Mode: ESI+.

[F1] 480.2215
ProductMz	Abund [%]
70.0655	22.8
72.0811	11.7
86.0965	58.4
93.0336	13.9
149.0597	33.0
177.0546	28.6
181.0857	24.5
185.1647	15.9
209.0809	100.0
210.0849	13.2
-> Tentative composition C24H34NO9+. Confidence 0.82. RT = 142 s.
Assigned peaks: 209.0809: C11H13O4+ | 181.0857: C10H13O3+ | 177.0546: C10H9O3+ | 149.0597: C9H9O2+ | 93.0336: C6H5O+

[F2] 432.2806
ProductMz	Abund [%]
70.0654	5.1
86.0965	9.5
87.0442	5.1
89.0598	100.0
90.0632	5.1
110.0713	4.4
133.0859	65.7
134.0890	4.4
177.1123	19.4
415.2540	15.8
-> [M+NH4]+ of C18H38O10, probably Nonaethylene glycol, OCCOCCOCCOCCOCCOCCOCCOCCOCCO. Confidence 0.86. RT = 128 s.
Chance of each structure for C18H38O10 [M+NH4]+: 86% Nonaethylene glycol, OCCOCCOCCOCCOCCOCCOCCOCCOCCO | 14% other
Assigned peaks: 415.2540: C18H39O10+ | 177.1123: C8H17O4+ (*CCOCCOCCOCCO) | 133.0859: C6H13O3+ (*CCOCCOCCO) | 89.0598: C4H9O2+ (*CCOCCO) | 87.0442: C4H7O2+

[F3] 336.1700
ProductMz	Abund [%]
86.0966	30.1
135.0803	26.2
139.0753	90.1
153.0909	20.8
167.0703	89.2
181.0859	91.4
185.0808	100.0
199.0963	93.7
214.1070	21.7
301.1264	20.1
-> Low-mass fragments fit 86.0966 C5H12N+. Possible markers: 86.0966 (leucine or isoleucine immonium). Formula: undetermined. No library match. RT = 141 s

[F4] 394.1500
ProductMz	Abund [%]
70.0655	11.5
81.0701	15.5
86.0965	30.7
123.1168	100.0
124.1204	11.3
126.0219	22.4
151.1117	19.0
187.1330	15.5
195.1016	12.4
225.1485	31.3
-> Tentative composition C16H28NO8S+. Confidence 0.56. RT = 143 s.
Assigned peaks: 225.1485: C13H21O3+ | 195.1016: C11H15O3+ | 187.1330: C10H19O3+ | 151.1117: C10H15O+ | 126.0219: C2H8NO3S+ | 123.1168: C9H15+ | 86.0965: C5H12N+ | 81.0701: C6H9+ | 70.0655: C4H8N+

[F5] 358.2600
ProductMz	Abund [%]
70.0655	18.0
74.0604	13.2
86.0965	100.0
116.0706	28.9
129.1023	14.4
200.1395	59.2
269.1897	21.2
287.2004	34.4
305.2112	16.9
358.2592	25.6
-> Tentative composition C19H36NO5+. This scan alone may not settle the call. Confidence 0.74. RT = 128 s.
Assigned peaks: 358.2592: C19H36NO5+ (precursor) | 305.2112: C19H29O3+ | 287.2004: C19H27O2+ | 269.1897: C19H25O+ | 116.0706: C5H10NO2+ | 86.0965: C5H12N+ | 74.0604: C3H8NO+ | 70.0655: C4H8N+

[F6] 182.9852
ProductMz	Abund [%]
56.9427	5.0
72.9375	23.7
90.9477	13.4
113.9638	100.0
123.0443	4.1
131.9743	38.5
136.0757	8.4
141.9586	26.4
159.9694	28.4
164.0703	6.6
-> Likely inorganic or metal-containing ion. Confidence 0.80. RT = 135 s

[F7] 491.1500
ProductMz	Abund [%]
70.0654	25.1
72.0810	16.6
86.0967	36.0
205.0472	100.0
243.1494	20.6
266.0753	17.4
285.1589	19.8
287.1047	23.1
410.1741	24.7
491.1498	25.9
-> Low-mass fragments fit 86.0967 C5H12N+, 72.0810 C4H10N+, 70.0654 C4H8N+. Possible markers: 86.0967 (leucine or isoleucine immonium), 70.0654 (proline immonium). Formula: undetermined. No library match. RT = 127 s

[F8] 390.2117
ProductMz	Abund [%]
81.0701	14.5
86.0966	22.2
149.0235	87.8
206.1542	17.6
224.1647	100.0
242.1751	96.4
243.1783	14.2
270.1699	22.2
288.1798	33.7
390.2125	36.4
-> Low-mass fragments fit 86.0966 C5H12N+, 81.0701 C6H9+. Possible markers: 86.0966 (leucine or isoleucine immonium). Formula: undetermined. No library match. RT = 136 s

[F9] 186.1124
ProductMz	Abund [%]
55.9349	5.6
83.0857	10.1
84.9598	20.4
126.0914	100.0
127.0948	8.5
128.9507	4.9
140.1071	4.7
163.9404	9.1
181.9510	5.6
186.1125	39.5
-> C9H16NO3+; most likely C9H15NO3 as [M+H]+. No structure assigned. This scan alone may not settle the call. Confidence 0.72. RT = 134 s.
Assigned peaks: 186.1125: C9H16NO3+ (precursor) | 140.1071: C8H14NO+ | 126.0914: C7H12NO+ | 83.0857: C6H11+

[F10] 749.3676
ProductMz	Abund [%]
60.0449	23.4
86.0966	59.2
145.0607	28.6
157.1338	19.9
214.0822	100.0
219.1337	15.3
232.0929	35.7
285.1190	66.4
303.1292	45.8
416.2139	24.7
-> Tentative composition C30H53N8O14+. Confidence 0.61. RT = 133 s.
Assigned peaks: 157.1338: C8H17N2O+ | 145.0607: C5H9N2O3+ | 86.0966: C5H12N+ | 60.0449: C2H6NO+

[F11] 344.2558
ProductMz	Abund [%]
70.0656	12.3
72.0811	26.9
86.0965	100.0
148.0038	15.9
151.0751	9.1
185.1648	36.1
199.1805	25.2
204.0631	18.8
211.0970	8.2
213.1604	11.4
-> Tentatively Val-Leu-Ile, CCC(C)C(NC(=O)C(CC(C)C)NC(=O)C(N)C(C)C)C(=O)O or a related isomer (C17H33N3O4, [M+H]+). Likely class: Polypeptides. Confidence 0.51. RT = 139 s.
Chance of each structure for C17H33N3O4 [M+H]+: 6% Val-Ile-Ile, CCC(C)C(NC(=O)C(NC(=O)C(N)C(C)C)C(C)CC)C(=O)O | 4% Val-Ile-Leu, CCC(C)C(NC(=O)C(N)C(C)C)C(=O)NC(CC(C)C)C(=O)O | 3% Val-Leu-Ile, CCC(C)C(NC(=O)C(CC(C)C)NC(=O)C(N)C(C)C)C(=O)O | 87% other
Assigned peaks: 213.1604: C11H21N2O2+ | 199.1805: C11H23N2O+ | 185.1648: C10H21N2O+ | 151.0751: C9H11O2+ | 86.0965: C5H12N+ | 72.0811: C4H10N+ | 70.0656: C4H8N+

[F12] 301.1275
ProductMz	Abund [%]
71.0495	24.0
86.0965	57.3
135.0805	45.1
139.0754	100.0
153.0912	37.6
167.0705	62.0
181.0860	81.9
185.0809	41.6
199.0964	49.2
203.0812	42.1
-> Losses from the precursor: C6H10O5 to 139.0754. Low-mass fragments fit 86.0965 C5H12N+. Possible markers: 86.0965 (leucine or isoleucine immonium). Formula: undetermined. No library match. RT = 141 s

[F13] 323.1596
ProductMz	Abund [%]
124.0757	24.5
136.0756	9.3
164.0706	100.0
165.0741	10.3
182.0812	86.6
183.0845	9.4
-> Tentative composition C16H23N2O5+. Confidence 0.51. RT = 140 s.
Assigned peaks: 182.0812: C9H12NO3+ | 164.0706: C9H10NO2+ | 136.0756: C8H10NO+ | 124.0757: C7H10NO+

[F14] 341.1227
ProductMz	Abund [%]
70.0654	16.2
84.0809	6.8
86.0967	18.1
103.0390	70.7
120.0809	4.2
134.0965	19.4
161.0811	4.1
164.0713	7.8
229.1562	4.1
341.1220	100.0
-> Low-mass fragments fit 134.0965 C9H12N+, 120.0809 C8H10N+, 103.0390 C4H7O3+, 86.0967 C5H12N+, 84.0809 C5H10N+, 70.0654 C4H8N+. Possible markers: 86.0967 (leucine or isoleucine immonium), 70.0654 (proline immonium). Formula: undetermined. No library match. RT = 141 s

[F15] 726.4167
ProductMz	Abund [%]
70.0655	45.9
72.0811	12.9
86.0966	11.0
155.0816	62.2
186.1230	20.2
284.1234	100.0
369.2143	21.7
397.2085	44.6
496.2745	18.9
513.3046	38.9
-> Low-mass fragments fit 86.0966 C5H12N+, 72.0811 C4H10N+, 70.0655 C4H8N+. Possible markers: 70.0655 (proline immonium). Formula: undetermined. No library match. RT = 131 s

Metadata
Source: Mus musculus
MS platform: Q Exactive
Preparation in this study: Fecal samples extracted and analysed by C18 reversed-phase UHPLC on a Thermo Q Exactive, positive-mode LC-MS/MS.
Treatment: sleep disruption
Material: feces
Latitude and longitude as deposited: 42.06 N, 87.67 W
Strain: C57BL/6N
Method: C18 RP UHPLC, Q Exactive, positive mode
Time: day 4 of sleep disruption
Medium: high-fat diet
Project: ONR MouseStudy
Tags: Sleep Disruption
